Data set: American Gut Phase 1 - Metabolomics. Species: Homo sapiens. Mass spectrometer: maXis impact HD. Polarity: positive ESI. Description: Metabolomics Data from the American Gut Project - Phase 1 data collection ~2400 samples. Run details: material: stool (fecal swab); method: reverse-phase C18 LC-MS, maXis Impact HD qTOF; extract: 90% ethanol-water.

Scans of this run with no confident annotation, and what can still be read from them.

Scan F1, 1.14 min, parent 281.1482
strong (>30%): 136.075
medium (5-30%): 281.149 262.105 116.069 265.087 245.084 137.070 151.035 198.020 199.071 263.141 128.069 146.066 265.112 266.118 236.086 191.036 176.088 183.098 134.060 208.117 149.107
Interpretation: Best ion formula, uncertain: C14H21N2O4+.
Chance of each structure for C14H20N2O4 [M+H]+: Tyrosyl-Valine, CC(C)C(NC(=O)C(N)Cc1ccc(O)cc1)C(=O)O 0.13 | something else 0.87
Peak formulas, by exact mass: 281.149 C14H21N2O4+ (precursor) | 199.071 C8H11N2O4+ (loss of C6H10) | 149.107 C9H13N2+ | 137.070 C7H9N2O+ | 136.075 C8H10NO+ | 134.060 C8H8NO+ | 128.069 C6H10NO2+ | 116.069 C5H10NO2+

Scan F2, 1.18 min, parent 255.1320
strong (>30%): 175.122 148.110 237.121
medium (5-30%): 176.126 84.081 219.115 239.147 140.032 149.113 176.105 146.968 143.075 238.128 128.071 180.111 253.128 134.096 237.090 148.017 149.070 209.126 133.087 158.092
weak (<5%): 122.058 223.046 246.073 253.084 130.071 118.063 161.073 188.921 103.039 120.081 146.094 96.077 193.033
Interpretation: Tentatively pyrraline, NC(CCCCn1c(C=O)ccc1CO)C(=O)O (C12H18N2O4, [M+H]+).
Chance of each structure for C12H18N2O4 [M+H]+: pyrraline, NC(CCCCn1c(C=O)ccc1CO)C(=O)O 0.52 | something else 0.48
Peak formulas, by exact mass: 237.121 C12H17N2O3+ (loss of H2O) | 209.126 C11H17N2O2+ (loss of CH2O2) | 176.105 C11H14NO+ (loss of CH5NO3) | 175.122 C11H15N2+ (loss of CH4O4) | 149.070 C8H9N2O+ | 140.032 C6H6NO3+ | 134.096 C9H12N+ | 128.071 C6H10NO2+ | 84.081 C5H10N+

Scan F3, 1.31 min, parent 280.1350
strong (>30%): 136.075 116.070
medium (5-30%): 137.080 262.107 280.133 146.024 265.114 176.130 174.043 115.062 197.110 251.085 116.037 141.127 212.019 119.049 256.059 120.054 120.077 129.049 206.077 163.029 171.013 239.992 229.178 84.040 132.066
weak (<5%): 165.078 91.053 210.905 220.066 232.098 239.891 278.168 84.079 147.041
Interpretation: Ion C18H18NO2+, likely [M+H]+ of C18H17NO2; structure open. A better scan would help confirm this.
Peak formulas, by exact mass: 280.133 C18H18NO2+ (precursor) | 136.075 C8H10NO+ | 119.049 C8H7O+ | 116.070 C5H10NO2+ | 91.053 C7H7+

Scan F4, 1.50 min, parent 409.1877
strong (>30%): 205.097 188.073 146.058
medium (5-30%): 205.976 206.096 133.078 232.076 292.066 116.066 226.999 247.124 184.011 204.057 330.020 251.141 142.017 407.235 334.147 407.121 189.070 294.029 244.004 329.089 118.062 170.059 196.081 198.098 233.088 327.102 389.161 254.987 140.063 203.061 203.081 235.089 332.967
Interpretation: Best ion formula, uncertain: C22H25N4O4+.
Peak formulas, by exact mass: 251.141 C18H19O+ | 232.076 C16H10NO+ | 206.096 C15H12N+ | 205.097 C11H13N2O2+ | 203.081 C11H11N2O2+ | 189.070 C15H9+ | 170.059 C11H8NO+

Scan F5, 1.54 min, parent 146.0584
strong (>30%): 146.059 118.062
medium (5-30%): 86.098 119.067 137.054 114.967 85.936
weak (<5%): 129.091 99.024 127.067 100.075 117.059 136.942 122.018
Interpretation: Best ion formula, uncertain: C9H8NO+. A better scan would help confirm this.

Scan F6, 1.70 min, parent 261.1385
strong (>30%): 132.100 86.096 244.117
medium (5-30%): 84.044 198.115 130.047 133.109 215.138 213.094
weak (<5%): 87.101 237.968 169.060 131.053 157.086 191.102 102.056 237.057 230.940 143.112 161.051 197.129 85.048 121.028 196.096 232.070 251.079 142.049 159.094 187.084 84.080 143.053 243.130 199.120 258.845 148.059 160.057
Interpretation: By mass alone: 86.096 C5H12N+, 84.044 C4H6NO+. Possible markers: 86.096 (leucine or isoleucine immonium), 84.044 (glutamate or glutamine fragment).

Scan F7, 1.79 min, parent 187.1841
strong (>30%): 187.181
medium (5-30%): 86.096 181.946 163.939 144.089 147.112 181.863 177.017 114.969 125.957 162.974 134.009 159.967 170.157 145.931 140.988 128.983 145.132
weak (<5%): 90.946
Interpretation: Mass differences fit NH3 to 170.157.

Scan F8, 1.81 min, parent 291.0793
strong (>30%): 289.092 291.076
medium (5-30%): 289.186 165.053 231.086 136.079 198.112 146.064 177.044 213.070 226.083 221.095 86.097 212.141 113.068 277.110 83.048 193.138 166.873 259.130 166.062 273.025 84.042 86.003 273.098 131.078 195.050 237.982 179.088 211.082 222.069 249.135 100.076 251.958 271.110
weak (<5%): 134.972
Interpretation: By mass alone: 100.076 C5H10NO+, 86.097 C5H12N+.
